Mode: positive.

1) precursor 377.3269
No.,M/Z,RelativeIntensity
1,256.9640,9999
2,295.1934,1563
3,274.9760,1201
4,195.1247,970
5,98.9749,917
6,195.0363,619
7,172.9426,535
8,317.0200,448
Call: Best ion formula, uncertain: C21H45O5+. Eluted at 2.3 min.

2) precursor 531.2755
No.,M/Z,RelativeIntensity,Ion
1,531.2748,9999,C33H39O6+ precursor
2,119.0863,5234,C9H11+
3,133.0650,1103,C9H9O+
4,397.2051,697,C24H29O5+
5,411.1797,623,C24H27O6+
6,235.1451,515,
7,337.1067,456,C20H17O5+
8,263.1295,453,C15H19O4+
9,307.1194,282,C16H19O6+
10,243.1011,251,C15H15O3+
11,261.1121,219,C15H17O4+
Call: Best ion formula, uncertain: C33H39O6+. Another ion of the same compound would help confirm this. (p = 0.87). Eluted at 2.3 min.

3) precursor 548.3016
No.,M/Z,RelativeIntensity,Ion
1,531.2748,9999,C33H39O6+ (loss of NH3)
2,119.0858,3195,C9H11+
3,548.3018,1443,C33H42NO6+ precursor
4,263.1283,942,C15H19O4+
5,397.2011,792,C24H29O5+
6,133.0645,668,C9H9O+
7,411.1798,456,C24H27O6+
Call: Likely formula C33H38O6 ([M+NH4]+, ion C33H42NO6+). (p = 0.90). Eluted at 2.4 min.

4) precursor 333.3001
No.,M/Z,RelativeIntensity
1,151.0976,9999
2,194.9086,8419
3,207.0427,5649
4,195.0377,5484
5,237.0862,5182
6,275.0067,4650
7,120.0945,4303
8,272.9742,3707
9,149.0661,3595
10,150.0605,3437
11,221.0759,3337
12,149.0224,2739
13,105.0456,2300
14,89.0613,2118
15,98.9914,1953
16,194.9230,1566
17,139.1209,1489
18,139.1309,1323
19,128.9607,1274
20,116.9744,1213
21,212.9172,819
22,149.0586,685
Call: Ion formula C19H41O4+; adduct and structure open. This scan alone may not settle the call. Eluted at 2.4 min.

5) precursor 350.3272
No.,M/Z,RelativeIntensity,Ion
1,151.0964,9999,C6H15O4+
2,333.3022,2866,C19H41O4+ (loss of NH3)
3,350.3234,2741,
4,89.0599,2724,
5,133.0850,717,
Call: Tentatively 2-[2-(2-tridecoxyethoxy)ethoxy]ethanol, CCCCCCCCCCCCCOCCOCCOCCO or a related isomer (C19H40O4, [M+NH4]+). Likely class: Organooxygen compounds. (p = 0.51). Eluted at 2.4 min.
Possible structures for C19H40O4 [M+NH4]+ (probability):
- 2-[2-(2-tridecoxyethoxy)ethoxy]ethanol, CCCCCCCCCCCCCOCCOCCOCCO (0.51)
- not listed (0.49)

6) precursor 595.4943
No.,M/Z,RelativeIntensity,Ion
1,577.4881,9999,C36H65O5+ (loss of H2O)
2,559.4699,7929,C36H63O4+ (loss of 2 H2O)
3,595.4894,4794,C36H67O6+ precursor
4,560.4736,4445,
5,391.3593,2629,C26H47O2+
6,401.1919,2546,
7,535.1794,2407,
8,435.3481,1809,C27H47O4+
9,578.4763,1669,
10,139.1047,1261,
11,59.0631,1155,
12,560.5114,1094,
13,542.4702,1077,C36H62O3+•
14,405.3719,931,C27H49O2+
15,403.3546,928,
16,279.2288,869,
17,277.2195,770,
18,464.3864,747,
19,375.3641,672,C26H47O+
20,477.3953,631,C30H53O4+
21,535.1573,535,
22,523.4399,529,C32H59O5+ (loss of C4H8O)
23,435.3694,482,C24H51O6+
24,578.1194,417,
25,541.4763,403,
26,535.2446,401,
Call: Likely formula C36H66O6 ([M+H]+, ion C36H67O6+). (p = 0.83). Eluted at 2.5 min.

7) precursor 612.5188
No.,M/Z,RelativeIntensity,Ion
1,577.4821,9999,C36H65O5+ (loss of H2O + NH3)
2,595.4935,7050,C36H67O6+ (loss of NH3)
3,559.4709,6757,C36H63O4+ (loss of 2 H2O + NH3)
4,612.5142,3606,
5,435.3478,2297,
6,391.3553,1889,
7,279.2314,1387,C18H31O2+
8,405.3708,1321,
9,541.4641,678,C36H61O3+ (loss of H9NO3)
10,375.3642,549,C26H47O+
11,417.3398,537,
12,185.1184,496,C10H17O3+
13,297.2449,419,C18H33O3+
Call: Likely formula C36H66O6 ([M+NH4]+, ion C36H70NO6+). (p = 0.86). Eluted at 2.5 min.

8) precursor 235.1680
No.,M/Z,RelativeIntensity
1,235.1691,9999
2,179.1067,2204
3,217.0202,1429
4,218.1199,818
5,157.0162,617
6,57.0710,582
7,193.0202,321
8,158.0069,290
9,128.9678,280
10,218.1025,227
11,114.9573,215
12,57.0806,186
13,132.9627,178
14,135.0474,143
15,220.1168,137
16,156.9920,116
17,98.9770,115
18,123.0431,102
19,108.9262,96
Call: Tentatively 3,5-Ditert-butyl-4-hydroxybenzaldehyde, CC(C)(C)c1cc(C=O)cc(C(C)(C)C)c1O or a related isomer (C15H22O2, [M+H]+). Eluted at 2.5 min.

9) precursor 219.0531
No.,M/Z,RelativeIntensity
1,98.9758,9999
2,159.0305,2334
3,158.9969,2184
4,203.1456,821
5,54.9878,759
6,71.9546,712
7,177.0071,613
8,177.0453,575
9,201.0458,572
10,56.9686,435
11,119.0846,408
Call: Likely metal adduct ion. (p = 0.60). Eluted at 2.5 min.

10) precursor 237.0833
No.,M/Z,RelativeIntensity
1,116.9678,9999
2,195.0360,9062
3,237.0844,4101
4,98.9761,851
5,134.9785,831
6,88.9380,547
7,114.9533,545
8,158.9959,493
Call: Probably not a sample metabolite as such: calcium adduct ion, CaC8H21O3S+. (p = 0.93). Eluted at 2.5 min.

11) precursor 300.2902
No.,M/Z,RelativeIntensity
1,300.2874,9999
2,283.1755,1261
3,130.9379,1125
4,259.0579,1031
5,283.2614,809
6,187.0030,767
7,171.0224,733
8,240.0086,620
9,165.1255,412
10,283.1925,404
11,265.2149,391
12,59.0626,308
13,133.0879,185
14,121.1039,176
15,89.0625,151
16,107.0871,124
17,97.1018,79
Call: By mass alone: 97.1018 C7H13+. Eluted at 2.5 min.

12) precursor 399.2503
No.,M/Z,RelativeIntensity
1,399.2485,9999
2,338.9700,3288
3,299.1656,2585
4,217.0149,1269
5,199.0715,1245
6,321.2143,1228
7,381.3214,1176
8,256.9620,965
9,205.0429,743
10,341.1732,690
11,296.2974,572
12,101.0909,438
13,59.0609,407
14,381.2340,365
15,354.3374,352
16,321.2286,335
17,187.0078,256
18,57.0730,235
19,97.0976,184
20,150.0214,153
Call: Best ion formula, uncertain: C18H40O7P+. Eluted at 2.6 min.

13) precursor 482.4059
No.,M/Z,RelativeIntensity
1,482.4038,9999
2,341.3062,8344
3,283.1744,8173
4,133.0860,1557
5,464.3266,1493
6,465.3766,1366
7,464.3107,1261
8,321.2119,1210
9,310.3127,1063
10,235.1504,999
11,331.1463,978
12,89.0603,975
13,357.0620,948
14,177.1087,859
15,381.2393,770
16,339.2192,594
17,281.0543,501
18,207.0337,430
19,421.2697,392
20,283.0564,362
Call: Likely formula C25H52O7 ([M+NH4]+, ion C25H56NO7+). Eluted at 2.6 min.

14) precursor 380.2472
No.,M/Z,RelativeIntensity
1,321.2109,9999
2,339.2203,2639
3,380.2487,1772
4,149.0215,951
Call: Tentative formulas, best first: C18H38NO5S+ (74% of fragment height). Eluted at 2.6 min.

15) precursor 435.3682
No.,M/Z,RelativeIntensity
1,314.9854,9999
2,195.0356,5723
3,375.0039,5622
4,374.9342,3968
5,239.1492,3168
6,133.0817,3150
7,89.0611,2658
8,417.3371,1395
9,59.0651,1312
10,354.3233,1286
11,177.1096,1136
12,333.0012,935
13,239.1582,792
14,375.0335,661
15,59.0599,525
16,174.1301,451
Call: Best ion formula, uncertain: C24H51O6+. This scan alone may not settle the call. Eluted at 2.6 min.

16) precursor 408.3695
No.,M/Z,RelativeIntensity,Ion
1,195.1225,9999,C8H19O5+
2,391.3426,5449,C22H47O5+ (loss of NH3)
3,408.3701,3444,C22H50NO5+ precursor
4,133.0858,1700,
5,89.0604,1553,
6,177.1120,594,
7,151.0971,412,C6H15O4+
Call: Tentatively 2-[2-[2-(2-tetradecoxyethoxy)ethoxy]ethoxy]ethanol, CCCCCCCCCCCCCCOCCOCCOCCOCCO or a related isomer (C22H46O5, [M+NH4]+). Likely class: Organooxygen compounds. (p = 0.51). Eluted at 2.7 min.
Possible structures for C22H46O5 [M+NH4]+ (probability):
- 2-[2-[2-(2-tetradecoxyethoxy)ethoxy]ethoxy]ethanol, CCCCCCCCCCCCCCOCCOCCOCCOCCO (0.51)
- not listed (0.49)

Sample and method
Species: Homo sapiens
Study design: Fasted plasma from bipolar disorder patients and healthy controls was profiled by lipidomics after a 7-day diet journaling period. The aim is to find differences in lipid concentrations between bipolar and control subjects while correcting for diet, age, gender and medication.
Clinical group: bipolar disorder (type I)
Method: positive mode QTOF
Material: fasted plasma
Project: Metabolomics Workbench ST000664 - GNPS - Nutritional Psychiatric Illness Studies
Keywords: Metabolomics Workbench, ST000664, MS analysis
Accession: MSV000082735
